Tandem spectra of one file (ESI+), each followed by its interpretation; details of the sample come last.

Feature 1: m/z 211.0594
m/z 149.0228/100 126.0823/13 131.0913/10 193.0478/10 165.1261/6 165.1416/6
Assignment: Likely formula C10H10O5 ([M+H]+, ion C10H11O5+). Estimated probability 0.80. Observed at 170 s.
Candidates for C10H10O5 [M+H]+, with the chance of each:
  20% O=C(O)c1ccccc1C(=O)OCCO
  5% 4-[(2-hydroxyethoxy)carbonyl]benzoic acid, O=C(O)c1ccc(C(=O)OCCO)cc1
  75% other
Peaks:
  149.0228 C8H5O3+ (C2H6O2 lost)

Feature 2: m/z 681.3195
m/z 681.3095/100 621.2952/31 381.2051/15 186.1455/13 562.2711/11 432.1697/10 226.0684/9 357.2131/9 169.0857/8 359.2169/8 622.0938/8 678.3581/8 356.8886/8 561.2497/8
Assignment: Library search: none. Formula: undetermined. Precursor loses C2H4O2 to 621.2952, C12H20O10 to 357.2131. Observed at 343 s.

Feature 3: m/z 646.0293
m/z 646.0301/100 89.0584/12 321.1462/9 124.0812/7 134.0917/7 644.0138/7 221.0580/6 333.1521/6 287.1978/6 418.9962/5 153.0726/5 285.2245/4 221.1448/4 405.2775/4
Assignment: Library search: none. Formula: undetermined. Observed at 354 s.

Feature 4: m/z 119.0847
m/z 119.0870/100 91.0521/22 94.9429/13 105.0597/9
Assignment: Ion formula probably C9H11+. This scan alone may not settle the call. Observed at 316 s.

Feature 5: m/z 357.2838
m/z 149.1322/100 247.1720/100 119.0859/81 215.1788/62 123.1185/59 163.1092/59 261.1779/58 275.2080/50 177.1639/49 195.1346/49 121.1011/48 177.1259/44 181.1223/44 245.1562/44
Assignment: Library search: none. Formula: undetermined. Low-mass fragments fit 149.1322 C11H17+, 121.1011 C9H13+, 119.0859 C9H11+. Observed at 251 s.

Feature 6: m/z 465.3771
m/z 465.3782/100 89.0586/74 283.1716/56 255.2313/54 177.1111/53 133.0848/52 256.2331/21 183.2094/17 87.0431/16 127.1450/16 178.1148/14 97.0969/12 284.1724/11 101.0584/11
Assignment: Likely formula C25H52O7 ([M+H]+, ion C25H53O7+). This scan alone may not settle the call. Estimated probability 0.71. Observed at 418 s.
Candidates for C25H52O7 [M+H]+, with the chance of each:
  25% CCCCCCCCCCCCCOCCOCCOCCOCCOCCOCCO
  6% CCCCCCC(CCCCC)COCCOCCOCCOCCOCCOCCO
  5% CCCCCCCC(CCCCC)OCCOCCOCCOCCOCCOCCO
  3% CCCCCCCCCCCCCCOCC(O)COCCOCCOCCOCCO
  61% other
Peaks:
  465.3782 C25H53O7+ precursor
  255.2313 C16H31O2+
  183.2094 C13H27+
  87.0431 C4H7O2+

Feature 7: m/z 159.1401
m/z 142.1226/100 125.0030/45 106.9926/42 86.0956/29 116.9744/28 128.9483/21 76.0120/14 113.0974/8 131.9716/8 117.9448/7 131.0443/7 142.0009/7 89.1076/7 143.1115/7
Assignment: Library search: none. Formula: undetermined. Observed at 41 s.

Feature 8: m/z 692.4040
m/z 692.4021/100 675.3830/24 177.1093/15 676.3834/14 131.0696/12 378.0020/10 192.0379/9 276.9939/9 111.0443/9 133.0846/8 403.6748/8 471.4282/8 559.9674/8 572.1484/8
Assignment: Ion formula probably C30H62NO16+. This scan alone may not settle the call. Observed at 188 s.

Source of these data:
Organism or sample type: Homo sapiens
Acquired on: maXis
Study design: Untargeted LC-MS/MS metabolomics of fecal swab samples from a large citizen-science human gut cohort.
Clinical group: unhealthy (not otherwise specified)
Extract: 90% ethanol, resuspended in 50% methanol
Material: feces
Project: AmericanGut3K dataset
Keywords: Fecal
Repository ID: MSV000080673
